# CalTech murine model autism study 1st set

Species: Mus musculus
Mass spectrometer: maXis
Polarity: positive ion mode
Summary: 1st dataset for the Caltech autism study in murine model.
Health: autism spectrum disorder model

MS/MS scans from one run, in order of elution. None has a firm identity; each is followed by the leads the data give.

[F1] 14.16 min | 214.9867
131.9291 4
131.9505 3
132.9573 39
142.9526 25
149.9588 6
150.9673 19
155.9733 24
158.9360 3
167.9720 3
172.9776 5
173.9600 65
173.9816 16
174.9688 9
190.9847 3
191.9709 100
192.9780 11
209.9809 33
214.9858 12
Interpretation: Likely inorganic or metal-containing ion.

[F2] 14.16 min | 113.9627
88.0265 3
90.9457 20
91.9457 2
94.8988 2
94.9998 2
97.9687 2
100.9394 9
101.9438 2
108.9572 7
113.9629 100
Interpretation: Likely inorganic or metal-containing ion.

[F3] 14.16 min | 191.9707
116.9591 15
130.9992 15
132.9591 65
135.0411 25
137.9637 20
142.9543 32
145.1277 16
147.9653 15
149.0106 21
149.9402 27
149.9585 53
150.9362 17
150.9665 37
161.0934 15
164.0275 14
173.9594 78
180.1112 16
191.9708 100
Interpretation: Mass differences fit H2O to 173.9594, C2H2O to 149.9585. Formula: undetermined. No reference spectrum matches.

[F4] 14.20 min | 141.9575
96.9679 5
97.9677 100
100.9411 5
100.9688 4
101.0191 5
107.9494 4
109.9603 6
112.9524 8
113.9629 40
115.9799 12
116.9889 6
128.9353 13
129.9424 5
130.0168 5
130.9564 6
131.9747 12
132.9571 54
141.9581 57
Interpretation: Likely inorganic or metal-containing ion.

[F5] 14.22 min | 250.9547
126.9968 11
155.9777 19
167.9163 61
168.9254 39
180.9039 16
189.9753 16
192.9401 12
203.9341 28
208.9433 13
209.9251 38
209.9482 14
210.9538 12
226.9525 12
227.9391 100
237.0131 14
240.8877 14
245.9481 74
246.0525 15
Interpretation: Mass differences fit C2H2O to 208.9433. Formula: undetermined. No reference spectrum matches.

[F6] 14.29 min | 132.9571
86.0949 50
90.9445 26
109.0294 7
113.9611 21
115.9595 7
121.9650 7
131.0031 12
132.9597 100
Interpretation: Probably not a sample metabolite as such: iron adduct ion, FeC2H5O3+.

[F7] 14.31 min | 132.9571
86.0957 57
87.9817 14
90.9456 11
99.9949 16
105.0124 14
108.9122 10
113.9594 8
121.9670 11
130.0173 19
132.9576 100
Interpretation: Probably not a sample metabolite as such: iron adduct ion, FeC2H5O3+. This scan alone may not settle the call.

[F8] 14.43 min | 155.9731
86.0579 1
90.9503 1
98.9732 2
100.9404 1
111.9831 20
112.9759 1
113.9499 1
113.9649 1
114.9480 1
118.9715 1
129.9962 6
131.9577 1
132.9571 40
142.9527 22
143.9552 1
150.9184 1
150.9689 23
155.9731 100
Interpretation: Likely inorganic or metal-containing ion.
